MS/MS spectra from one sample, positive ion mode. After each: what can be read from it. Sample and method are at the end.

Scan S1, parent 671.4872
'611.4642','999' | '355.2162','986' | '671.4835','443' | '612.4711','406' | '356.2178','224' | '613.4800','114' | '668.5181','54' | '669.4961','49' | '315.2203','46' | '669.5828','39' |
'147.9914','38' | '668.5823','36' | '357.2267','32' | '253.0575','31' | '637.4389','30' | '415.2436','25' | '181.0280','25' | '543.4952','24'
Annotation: Tentatively Uvaricin, CCCCCCCCCCC(OC(C)=O)C1CCC(C2CCC(C(O)CCCCCCCCCCCCC3=CC(C)OC3=O)O2)O1 or a related isomer (C39H68O7, [M+Na]+). Estimated probability 0.64. Retention time: 600 s.
Peak assignments: 611.4642 C37H64NaO5+ (C2H4O2 lost); 612.4711 C37H65NaO5+•; 613.4800 C37H66NaO5+ (C2H2O2 lost); 671.4835 precursor
Ranked candidates for C39H68O7 [M+Na]+: Uvaricin, CCCCCCCCCCC(OC(C)=O)C1CCC(C2CCC(C(O)CCCCCCCCCCCCC3=CC(C)OC3=O)O2)O1: 0.64; none of these: 0.36

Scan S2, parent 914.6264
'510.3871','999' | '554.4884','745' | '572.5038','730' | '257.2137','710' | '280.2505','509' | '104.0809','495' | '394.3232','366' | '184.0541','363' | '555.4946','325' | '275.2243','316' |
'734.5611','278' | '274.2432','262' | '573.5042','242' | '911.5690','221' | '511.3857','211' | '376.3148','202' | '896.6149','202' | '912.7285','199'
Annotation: Neutral losses: H2O to 896.6149, C6H12O6 to 734.5611. Retention time: 526 s.

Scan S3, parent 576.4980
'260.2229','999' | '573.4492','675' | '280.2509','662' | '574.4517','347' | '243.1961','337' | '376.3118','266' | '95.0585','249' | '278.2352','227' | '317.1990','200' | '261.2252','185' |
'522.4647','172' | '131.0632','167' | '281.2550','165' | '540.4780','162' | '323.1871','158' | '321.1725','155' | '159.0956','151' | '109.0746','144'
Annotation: Neutral losses: 3 H2O to 522.4647. Retention time: 591 s.

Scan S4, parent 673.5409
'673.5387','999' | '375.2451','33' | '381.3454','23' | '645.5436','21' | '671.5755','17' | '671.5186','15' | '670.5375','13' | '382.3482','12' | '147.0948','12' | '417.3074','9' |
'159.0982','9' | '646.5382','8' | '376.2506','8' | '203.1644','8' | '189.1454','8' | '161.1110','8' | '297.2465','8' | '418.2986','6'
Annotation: Tentative composition C42H73O6+. This scan alone may not settle the call. Retention time: 628 s.

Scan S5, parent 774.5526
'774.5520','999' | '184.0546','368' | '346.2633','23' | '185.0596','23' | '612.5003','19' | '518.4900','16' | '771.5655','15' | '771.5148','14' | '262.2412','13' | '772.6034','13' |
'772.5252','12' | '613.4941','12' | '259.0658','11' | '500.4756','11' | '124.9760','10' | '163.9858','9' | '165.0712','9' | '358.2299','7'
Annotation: Tentative composition C43H77NNaO9+. This scan alone may not settle the call. Retention time: 561 s.

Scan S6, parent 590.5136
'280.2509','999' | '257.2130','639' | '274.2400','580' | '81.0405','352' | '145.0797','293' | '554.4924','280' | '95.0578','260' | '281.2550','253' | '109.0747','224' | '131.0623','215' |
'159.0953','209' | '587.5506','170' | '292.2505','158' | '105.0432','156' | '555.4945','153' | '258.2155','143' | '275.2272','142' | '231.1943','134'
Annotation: Neutral losses: 2 H2O to 554.4924. Retention time: 603 s.

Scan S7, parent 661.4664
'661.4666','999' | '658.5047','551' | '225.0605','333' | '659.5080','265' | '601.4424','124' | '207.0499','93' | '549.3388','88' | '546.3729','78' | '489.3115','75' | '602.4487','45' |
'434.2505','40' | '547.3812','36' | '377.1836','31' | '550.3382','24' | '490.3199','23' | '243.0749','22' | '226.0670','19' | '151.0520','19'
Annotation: Tentative composition C37H66NaO8+. Retention time: 614 s.

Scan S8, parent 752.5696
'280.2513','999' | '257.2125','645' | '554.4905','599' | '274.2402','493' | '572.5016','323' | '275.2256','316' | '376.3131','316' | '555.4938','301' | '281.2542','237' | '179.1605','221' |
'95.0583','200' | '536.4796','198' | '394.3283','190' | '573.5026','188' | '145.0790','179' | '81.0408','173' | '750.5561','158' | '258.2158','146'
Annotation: Tentative composition C43H78NO9+. This ion alone may not settle the call. Retention time: 561 s.

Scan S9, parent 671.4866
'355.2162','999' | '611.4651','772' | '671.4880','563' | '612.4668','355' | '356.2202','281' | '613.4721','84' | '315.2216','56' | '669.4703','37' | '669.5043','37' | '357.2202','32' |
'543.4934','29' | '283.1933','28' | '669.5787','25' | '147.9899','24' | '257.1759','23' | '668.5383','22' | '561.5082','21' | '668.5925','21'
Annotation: Tentative composition C39H68NaO7+. Retention time: 599 s.

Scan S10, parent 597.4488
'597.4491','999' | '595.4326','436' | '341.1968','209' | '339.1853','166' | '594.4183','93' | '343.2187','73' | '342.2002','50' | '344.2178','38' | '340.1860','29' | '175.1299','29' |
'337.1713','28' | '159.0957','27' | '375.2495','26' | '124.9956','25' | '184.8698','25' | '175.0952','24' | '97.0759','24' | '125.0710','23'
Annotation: Small ions: 125.0710 C6H9N2O+, 97.0759 C5H9N2+. Retention time: 573 s.

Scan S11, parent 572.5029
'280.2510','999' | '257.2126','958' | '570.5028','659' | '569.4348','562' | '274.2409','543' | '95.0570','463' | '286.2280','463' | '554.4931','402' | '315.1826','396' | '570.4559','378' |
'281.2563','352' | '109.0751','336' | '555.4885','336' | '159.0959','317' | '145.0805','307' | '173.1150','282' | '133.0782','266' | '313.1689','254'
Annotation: Unknown. Retention time: 604 s.

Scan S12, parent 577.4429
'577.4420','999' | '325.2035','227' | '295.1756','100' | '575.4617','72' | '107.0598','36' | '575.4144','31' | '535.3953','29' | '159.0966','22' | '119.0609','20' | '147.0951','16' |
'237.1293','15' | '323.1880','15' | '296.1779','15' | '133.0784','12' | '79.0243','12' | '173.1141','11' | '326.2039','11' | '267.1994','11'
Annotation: Neutral losses: C3H6 to 535.3953. Small ions: 119.0609 C7H7N2+. Retention time: 607 s.

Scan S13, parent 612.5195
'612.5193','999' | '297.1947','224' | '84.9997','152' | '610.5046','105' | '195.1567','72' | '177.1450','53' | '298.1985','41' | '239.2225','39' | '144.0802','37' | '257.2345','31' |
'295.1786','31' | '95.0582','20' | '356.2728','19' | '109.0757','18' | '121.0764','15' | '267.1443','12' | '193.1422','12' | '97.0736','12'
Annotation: Small ions: 109.0757 C6H9N2+. Retention time: 540 s.

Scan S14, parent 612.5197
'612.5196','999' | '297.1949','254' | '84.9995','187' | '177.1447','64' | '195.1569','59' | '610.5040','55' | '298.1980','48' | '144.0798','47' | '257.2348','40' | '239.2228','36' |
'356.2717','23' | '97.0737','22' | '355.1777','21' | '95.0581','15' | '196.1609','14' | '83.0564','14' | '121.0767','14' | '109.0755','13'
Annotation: Small ions: 109.0755 C6H9N2+. Retention time: 543 s.

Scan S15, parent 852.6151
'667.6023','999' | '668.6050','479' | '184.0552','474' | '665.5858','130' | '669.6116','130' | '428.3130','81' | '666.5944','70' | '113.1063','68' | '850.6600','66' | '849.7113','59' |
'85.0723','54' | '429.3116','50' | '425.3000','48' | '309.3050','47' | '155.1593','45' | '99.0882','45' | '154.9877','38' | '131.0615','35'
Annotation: Tentative composition C48H87NO9P+. Estimated probability 0.52. Retention time: 528 s.
Peak assignments: 428.3130 C20H47NO6P+; 429.3116 C24H46O4P+; 666.5944 C41H81NO3P+; 667.6023 C45H79O3+

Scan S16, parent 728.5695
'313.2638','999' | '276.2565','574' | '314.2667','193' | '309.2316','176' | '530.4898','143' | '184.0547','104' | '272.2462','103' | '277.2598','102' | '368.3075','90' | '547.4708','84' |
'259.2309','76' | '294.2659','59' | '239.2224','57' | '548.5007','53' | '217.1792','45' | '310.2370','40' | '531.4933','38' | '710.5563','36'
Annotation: Tentative composition C41H78NO9+. This scan alone may not settle the call. Retention time: 555 s.

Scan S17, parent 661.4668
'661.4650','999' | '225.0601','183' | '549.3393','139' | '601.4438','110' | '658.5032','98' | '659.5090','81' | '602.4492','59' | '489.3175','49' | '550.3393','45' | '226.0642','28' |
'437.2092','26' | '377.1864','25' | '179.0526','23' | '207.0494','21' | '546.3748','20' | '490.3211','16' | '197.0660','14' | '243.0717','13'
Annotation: Tentative composition C37H66NaO8+. Estimated probability 0.59. Retention time: 610 s.
Peak assignments: 197.0660 C6H13O7+; 207.0494 C7H11O7+; 225.0601 C7H13O8+; 489.3175 C27H46NaO6+; 549.3393 C29H50NaO8+; 601.4438 C35H62NaO6+ (C2H4O2 lost); 661.4650 precursor

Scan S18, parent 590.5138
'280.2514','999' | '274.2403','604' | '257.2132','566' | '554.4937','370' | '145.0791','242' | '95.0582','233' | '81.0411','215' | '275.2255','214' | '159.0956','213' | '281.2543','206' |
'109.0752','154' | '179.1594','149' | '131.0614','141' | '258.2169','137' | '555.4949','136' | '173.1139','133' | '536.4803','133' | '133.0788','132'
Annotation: Neutral losses: 3 H2O to 536.4803. Retention time: 602 s.

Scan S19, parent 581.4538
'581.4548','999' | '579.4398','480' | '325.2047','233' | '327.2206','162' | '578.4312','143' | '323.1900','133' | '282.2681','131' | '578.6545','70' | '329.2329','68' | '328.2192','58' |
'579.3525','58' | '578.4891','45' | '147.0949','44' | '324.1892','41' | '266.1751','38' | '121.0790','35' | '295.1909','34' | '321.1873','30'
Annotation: No annotation. Retention time: 622 s.

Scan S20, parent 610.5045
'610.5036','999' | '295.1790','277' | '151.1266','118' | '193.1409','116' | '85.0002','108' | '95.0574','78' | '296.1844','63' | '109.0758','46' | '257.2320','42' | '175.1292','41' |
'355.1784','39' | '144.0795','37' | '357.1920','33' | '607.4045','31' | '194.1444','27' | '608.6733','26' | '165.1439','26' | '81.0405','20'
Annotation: Small ions: 109.0758 C6H9N2+. Retention time: 532 s.

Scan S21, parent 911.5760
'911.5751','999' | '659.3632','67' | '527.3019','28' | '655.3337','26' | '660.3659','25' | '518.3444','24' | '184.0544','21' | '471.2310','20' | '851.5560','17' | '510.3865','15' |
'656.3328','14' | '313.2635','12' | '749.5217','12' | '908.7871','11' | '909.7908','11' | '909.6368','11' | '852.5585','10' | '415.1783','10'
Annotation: Neutral losses: C6H10O5 to 749.5217. Retention time: 556 s.

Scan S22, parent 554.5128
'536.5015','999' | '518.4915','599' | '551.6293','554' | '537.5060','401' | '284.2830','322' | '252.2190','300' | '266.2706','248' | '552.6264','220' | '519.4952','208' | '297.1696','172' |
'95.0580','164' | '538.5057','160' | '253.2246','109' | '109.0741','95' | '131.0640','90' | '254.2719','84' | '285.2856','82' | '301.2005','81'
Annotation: Neutral losses: H2O to 536.5015, 2 H2O to 518.4915. Retention time: 612 s.

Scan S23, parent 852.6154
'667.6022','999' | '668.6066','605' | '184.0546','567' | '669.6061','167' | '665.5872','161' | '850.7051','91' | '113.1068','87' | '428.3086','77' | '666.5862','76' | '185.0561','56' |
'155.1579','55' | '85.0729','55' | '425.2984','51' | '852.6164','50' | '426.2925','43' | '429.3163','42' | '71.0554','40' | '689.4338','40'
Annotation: Tentative composition C48H87NO9P+. Retention time: 526 s.

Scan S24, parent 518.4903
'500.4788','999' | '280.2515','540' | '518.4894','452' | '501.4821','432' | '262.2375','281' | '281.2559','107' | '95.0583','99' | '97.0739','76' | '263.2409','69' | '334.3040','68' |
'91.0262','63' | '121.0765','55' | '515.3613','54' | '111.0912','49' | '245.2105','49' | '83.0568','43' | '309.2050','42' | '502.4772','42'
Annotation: Neutral losses: H2O to 500.4788. Retention time: 541 s.

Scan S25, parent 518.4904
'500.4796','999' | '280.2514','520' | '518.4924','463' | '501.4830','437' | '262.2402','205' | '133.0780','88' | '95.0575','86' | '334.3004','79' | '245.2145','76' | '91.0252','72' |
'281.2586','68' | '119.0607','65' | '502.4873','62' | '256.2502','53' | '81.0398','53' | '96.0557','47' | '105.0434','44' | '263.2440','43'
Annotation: Neutral losses: H2O to 500.4796. Small ions: 119.0607 C7H7N2+. Retention time: 542 s.

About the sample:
Organism: Sarcophyton trocheliophorum
Acquired on: maXis
Study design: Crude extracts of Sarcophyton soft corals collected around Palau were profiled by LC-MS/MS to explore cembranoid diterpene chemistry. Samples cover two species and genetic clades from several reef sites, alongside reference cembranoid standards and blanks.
Extract: dichloromethane-methanol (1:1)
Setting: Short Drop-Off, outer slope
Material: soft coral crude extract
Method: C18 reverse phase, ESI positive, maXis
Latitude and longitude as deposited: 7.26 N, 134.52 E
Data set: Sarcophyton coral samples from Palau
MassIVE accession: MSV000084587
